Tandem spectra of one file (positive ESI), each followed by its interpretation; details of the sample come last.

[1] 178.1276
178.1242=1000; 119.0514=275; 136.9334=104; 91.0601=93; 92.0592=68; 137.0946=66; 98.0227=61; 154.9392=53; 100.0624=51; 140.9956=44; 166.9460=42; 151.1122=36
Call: No confident match or formula. RT 4.1 min.

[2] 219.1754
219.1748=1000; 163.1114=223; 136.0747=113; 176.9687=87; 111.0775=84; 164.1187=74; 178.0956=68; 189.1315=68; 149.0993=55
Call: Neutral losses: C4H8 to 163.1114. Ion formula probably C15H23O+. A better scan would help confirm this. RT 6.2 min.

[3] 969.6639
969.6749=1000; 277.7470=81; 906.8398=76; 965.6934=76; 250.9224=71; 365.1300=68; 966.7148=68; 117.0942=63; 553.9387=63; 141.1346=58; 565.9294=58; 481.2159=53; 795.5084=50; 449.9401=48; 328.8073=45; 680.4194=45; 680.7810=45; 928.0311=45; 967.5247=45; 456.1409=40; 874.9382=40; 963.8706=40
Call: Ion formula probably C48H98NaO17+. Another ion of the same compound would help confirm this. RT 6.6 min.

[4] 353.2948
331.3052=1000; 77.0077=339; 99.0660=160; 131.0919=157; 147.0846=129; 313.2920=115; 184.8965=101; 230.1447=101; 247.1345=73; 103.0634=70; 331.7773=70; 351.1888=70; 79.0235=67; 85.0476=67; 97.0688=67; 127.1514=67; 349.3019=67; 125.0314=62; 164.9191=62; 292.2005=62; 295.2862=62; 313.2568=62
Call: Small ions: 99.0660 C3H7N4+. RT 7.0 min.

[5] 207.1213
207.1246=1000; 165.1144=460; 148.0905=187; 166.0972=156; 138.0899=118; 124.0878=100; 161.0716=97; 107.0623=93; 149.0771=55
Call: Ion formula C10H15N4O+; adduct and structure open. RT 10.3 min.

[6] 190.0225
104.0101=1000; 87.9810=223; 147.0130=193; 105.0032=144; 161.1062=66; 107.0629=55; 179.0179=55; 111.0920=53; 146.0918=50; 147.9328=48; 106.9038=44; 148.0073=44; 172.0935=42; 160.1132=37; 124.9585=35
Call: Unassigned. RT 10.4 min.

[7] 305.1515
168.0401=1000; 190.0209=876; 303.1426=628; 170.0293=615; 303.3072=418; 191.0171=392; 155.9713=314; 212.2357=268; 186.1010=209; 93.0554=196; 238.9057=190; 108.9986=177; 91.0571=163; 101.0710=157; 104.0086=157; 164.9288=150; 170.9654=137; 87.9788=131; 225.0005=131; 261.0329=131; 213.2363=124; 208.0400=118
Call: Small ions: 101.0710 C4H9N2O+, 93.0554 C3H9O3+. RT 10.5 min.

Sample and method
Mass spectrometer: maXis
Study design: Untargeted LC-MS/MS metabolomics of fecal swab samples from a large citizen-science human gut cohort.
Run type: blank
Dataset: AmericanGut3K dataset
MassIVE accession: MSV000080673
